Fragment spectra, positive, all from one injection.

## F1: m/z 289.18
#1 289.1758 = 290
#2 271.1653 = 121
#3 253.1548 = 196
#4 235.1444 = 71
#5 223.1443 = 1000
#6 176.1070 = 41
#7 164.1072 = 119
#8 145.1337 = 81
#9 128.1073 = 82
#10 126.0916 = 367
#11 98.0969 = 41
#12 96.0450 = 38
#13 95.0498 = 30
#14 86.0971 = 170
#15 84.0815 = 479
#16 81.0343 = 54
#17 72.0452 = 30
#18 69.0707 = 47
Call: Formula: undetermined. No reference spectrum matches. Elutes at 0.3 min.

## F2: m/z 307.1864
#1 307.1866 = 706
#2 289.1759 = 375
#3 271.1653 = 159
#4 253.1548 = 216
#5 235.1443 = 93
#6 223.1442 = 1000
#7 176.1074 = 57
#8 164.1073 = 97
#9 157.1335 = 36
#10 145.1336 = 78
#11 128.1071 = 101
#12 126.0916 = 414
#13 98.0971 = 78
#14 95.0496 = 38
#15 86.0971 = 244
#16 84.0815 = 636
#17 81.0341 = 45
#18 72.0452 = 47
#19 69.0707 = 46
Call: Formula: undetermined. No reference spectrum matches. Elutes at 0.2 min.

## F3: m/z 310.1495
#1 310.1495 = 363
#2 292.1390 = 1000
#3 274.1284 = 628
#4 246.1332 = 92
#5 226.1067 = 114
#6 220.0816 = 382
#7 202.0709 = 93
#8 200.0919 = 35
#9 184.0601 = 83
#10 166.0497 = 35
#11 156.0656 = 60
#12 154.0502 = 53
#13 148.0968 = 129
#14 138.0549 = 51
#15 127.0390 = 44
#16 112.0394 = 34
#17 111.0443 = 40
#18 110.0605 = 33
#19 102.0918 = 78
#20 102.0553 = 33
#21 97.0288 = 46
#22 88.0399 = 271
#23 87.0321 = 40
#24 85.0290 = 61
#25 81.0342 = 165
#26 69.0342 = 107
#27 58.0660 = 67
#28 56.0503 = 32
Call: Formula: undetermined. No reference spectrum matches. Elutes at 0.3 min.

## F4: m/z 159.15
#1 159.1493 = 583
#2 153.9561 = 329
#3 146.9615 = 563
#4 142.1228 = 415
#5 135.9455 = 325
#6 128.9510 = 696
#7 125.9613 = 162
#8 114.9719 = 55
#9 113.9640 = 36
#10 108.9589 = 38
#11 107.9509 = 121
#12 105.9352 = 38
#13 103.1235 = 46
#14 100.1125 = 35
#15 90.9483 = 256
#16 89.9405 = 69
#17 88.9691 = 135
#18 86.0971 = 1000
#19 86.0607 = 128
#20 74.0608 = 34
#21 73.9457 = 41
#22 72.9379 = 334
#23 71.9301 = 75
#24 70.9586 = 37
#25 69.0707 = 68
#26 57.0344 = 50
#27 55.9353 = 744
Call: Formula: undetermined. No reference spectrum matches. Elutes at 0.3 min.

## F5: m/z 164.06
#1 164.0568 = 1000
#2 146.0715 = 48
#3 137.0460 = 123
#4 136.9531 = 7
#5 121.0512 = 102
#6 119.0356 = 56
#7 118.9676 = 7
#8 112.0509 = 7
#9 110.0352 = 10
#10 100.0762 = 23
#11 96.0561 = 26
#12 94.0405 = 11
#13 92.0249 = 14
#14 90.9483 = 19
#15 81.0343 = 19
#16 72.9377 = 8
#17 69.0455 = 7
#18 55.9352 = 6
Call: Formula: undetermined. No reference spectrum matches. Elutes at 0.3 min.

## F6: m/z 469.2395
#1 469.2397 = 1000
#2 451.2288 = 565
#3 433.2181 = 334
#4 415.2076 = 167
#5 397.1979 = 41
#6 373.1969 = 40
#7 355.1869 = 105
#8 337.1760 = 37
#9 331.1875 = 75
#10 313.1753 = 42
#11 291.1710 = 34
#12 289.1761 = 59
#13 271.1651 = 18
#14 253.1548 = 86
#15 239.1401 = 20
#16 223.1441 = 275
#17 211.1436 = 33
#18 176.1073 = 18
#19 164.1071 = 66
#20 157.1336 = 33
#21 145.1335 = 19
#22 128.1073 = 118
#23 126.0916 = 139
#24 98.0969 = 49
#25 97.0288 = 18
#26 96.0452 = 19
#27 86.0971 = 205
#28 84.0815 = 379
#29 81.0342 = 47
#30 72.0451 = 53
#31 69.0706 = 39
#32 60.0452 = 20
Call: Formula: undetermined. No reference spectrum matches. Elutes at 0.3 min.

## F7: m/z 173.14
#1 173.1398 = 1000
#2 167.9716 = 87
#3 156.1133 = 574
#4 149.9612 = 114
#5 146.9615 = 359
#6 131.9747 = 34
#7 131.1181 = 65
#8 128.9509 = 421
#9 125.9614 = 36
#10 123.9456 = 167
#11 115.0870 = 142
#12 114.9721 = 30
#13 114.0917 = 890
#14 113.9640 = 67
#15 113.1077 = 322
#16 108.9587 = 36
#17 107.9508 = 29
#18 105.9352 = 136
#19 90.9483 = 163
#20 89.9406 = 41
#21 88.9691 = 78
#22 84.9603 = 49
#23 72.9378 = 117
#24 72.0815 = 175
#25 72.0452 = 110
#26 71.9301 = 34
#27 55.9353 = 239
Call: Formula: undetermined. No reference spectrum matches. Elutes at 0.3 min.

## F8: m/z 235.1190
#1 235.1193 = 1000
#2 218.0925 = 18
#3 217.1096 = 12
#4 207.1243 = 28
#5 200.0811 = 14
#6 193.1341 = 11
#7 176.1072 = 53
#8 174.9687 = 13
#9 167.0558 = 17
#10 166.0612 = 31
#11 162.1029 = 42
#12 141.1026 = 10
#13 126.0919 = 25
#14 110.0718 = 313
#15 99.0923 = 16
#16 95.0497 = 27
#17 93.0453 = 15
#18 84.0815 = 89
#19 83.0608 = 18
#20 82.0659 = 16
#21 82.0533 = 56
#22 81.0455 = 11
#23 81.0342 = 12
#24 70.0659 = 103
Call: Formula: undetermined. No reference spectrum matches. Elutes at 0.3 min.

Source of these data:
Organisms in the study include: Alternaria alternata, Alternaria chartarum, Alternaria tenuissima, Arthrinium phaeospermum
Instrument: Q Exactive Plus
Preparation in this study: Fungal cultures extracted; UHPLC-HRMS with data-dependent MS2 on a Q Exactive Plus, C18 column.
Method: UHPLC-HRMS ddMS2 C18 Q Exactive Plus
Title: environmental fungi dataset 01
